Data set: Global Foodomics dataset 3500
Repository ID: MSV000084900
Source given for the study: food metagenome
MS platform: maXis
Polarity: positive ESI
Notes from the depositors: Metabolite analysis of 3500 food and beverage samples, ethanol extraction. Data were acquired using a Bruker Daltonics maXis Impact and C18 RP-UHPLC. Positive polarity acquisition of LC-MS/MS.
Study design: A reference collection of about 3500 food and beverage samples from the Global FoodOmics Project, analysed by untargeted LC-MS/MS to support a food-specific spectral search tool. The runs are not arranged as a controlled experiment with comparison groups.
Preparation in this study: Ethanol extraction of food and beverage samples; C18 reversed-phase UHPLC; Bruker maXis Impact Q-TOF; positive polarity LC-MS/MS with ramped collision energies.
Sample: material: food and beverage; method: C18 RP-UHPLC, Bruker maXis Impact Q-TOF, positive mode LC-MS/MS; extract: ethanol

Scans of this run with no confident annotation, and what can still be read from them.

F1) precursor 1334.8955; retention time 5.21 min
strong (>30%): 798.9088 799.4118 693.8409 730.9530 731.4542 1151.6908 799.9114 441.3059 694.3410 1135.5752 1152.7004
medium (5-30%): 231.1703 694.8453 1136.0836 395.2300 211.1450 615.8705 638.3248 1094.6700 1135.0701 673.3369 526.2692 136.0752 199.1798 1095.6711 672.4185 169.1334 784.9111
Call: Not annotated.

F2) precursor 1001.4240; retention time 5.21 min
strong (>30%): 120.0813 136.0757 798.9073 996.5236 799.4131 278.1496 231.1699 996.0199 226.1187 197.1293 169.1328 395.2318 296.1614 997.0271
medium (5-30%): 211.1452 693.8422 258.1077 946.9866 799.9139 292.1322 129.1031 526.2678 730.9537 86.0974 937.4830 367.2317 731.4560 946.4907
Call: By mass alone: 136.0757 C8H10NO+, 120.0813 C8H10N+. Often a marker: 136.0757 (tyrosine immonium), 120.0813 (phenylalanine immonium); isomers are possible.

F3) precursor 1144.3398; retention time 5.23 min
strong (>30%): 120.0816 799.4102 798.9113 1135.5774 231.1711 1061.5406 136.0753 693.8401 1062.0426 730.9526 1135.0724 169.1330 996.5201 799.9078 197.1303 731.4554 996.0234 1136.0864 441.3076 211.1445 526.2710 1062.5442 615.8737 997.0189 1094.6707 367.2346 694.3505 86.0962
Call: By mass alone: 120.0816 C8H10N+, 86.0962 C5H12N+. Often a marker: 120.0816 (phenylalanine immonium), 86.0962 (leucine or isoleucine immonium); isomers are possible.

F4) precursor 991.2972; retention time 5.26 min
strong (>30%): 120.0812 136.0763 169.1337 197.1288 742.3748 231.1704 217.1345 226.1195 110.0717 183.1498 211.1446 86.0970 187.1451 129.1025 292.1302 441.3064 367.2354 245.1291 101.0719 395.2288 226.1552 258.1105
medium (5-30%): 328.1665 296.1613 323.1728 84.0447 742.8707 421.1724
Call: By mass alone: 169.1337 C9H17N2O+, 136.0763 C8H10NO+, 129.1025 C6H13N2O+, 120.0812 C8H10N+, 110.0717 C5H8N3+, 86.0970 C5H12N+, 84.0447 C4H6NO+. Often a marker: 136.0763 (tyrosine immonium), 120.0812 (phenylalanine immonium), 110.0717 (histidine immonium); isomers are possible.

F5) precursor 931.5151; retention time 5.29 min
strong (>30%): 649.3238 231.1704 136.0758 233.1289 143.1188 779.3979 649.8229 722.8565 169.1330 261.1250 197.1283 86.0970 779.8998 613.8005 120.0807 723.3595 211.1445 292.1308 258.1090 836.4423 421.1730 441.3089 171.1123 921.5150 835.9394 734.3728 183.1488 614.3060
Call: By mass alone: 143.1188 C7H15N2O+, 136.0758 C8H10NO+, 120.0807 C8H10N+, 86.0970 C5H12N+. Often a marker: 136.0758 (tyrosine immonium), 120.0807 (phenylalanine immonium), 86.0970 (leucine or isoleucine immonium); isomers are possible.

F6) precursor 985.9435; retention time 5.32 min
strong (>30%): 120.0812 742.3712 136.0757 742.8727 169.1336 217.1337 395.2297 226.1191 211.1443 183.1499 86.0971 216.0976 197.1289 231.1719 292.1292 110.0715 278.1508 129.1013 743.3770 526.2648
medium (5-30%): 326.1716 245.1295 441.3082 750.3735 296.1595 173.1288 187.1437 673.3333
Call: By mass alone: 173.1288 C8H17N2O2+, 169.1336 C9H17N2O+, 136.0757 C8H10NO+, 120.0812 C8H10N+, 110.0715 C5H8N3+, 86.0971 C5H12N+. Often a marker: 136.0757 (tyrosine immonium), 120.0812 (phenylalanine immonium), 110.0715 (histidine immonium); isomers are possible.

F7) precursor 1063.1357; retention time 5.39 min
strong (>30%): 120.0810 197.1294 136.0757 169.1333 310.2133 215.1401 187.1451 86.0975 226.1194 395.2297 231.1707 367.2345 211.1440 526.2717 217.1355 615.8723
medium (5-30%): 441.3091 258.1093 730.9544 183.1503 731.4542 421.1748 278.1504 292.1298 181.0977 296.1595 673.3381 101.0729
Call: By mass alone: 136.0757 C8H10NO+, 120.0810 C8H10N+. Often a marker: 136.0757 (tyrosine immonium), 120.0810 (phenylalanine immonium); isomers are possible.

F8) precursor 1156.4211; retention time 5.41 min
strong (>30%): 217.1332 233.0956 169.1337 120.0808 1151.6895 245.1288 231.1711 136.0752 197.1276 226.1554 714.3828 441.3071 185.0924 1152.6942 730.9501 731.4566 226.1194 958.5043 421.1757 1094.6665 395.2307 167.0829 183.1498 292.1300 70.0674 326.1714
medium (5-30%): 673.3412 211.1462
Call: By mass alone: 169.1337 C9H17N2O+, 120.0808 C8H10N+. Often a marker: 120.0808 (phenylalanine immonium); isomers are possible.

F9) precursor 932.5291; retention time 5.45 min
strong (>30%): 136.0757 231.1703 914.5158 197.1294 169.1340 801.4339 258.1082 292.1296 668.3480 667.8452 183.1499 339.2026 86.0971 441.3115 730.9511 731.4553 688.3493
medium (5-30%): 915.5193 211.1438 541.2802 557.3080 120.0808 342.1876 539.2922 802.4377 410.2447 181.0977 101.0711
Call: By mass alone: 169.1340 C9H17N2O+, 136.0757 C8H10NO+, 120.0808 C8H10N+, 101.0711 C4H9N2O+, 86.0971 C5H12N+. Often a marker: 136.0757 (tyrosine immonium), 120.0808 (phenylalanine immonium), 86.0971 (leucine or isoleucine immonium); isomers are possible.

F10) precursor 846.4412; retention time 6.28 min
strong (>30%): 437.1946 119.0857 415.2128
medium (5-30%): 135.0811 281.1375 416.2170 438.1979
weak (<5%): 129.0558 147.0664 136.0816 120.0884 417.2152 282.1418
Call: By mass alone: 135.0811 C9H11O+, 119.0857 C9H11+.

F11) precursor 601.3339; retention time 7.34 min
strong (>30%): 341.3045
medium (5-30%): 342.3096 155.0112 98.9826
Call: Probably LPI 18:0, C27H53O12P, as [M+H]+. (p = 0.80).
Assigned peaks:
- 341.3045 C21H41O3+
- 155.0112 C3H8O5P+

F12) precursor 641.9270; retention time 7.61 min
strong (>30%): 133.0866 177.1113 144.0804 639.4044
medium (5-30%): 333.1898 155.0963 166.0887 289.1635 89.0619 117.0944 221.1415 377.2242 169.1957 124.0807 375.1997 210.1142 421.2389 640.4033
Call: By mass alone: 169.1957 C12H25+, 144.0804 C10H10N+, 133.0866 C6H13O3+. Often a marker: 133.0866 (polyethylene glycol unit); isomers are possible.

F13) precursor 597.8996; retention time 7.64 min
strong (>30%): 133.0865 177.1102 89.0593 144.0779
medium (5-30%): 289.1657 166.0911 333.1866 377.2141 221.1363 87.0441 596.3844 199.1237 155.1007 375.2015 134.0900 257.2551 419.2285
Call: By mass alone: 133.0865 C6H13O3+, 89.0593 C4H9O2+, 87.0441 C4H7O2+. Often a marker: 133.0865 (polyethylene glycol unit), 89.0593 (polyethylene glycol unit); isomers are possible.

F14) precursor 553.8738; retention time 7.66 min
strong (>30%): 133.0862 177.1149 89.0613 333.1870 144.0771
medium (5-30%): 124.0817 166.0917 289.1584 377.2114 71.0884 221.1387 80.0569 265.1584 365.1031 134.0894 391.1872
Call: By mass alone: 144.0771 C5H10N3O2+, 133.0862 C6H13O3+. Often a marker: 133.0862 (polyethylene glycol unit); isomers are possible.

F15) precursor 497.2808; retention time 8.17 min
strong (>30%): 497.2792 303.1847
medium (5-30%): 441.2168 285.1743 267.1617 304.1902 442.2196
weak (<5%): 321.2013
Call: Likely formula C28H43O4P ([M+Na]+, ion C28H43NaO4P+). This ion alone may not settle the call. (p = 0.77).
Assigned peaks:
- 497.2792 C28H43NaO4P+ precursor
- 441.2168 C24H35NaO4P+

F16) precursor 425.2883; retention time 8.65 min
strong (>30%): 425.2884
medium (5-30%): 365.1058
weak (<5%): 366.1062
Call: Best ion formula, uncertain: C22H42NaO6+. This ion alone may not settle the call.

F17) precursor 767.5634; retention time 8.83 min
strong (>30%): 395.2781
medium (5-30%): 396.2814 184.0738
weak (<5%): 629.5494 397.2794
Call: Best ion formula, uncertain: C42H80NaO10+. (p = 0.74).
Assigned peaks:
- 395.2781 C21H40NaO5+
- 184.0738 C9H12O4+•

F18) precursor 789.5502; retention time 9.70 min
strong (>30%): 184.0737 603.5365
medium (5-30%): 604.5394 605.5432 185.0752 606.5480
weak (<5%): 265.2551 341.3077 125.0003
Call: A weak lead: PS 36:2, C42H78NO10P, [M+H]+. The selected precursor is its M+1 isotope peak. (p = 0.56)

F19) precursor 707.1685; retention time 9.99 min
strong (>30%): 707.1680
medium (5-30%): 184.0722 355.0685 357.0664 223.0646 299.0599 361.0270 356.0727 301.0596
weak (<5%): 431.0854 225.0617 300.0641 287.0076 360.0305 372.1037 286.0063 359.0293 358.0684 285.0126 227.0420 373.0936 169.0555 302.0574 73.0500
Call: Reads as siloxane background ion. A better scan would help confirm this. (p = 0.93)
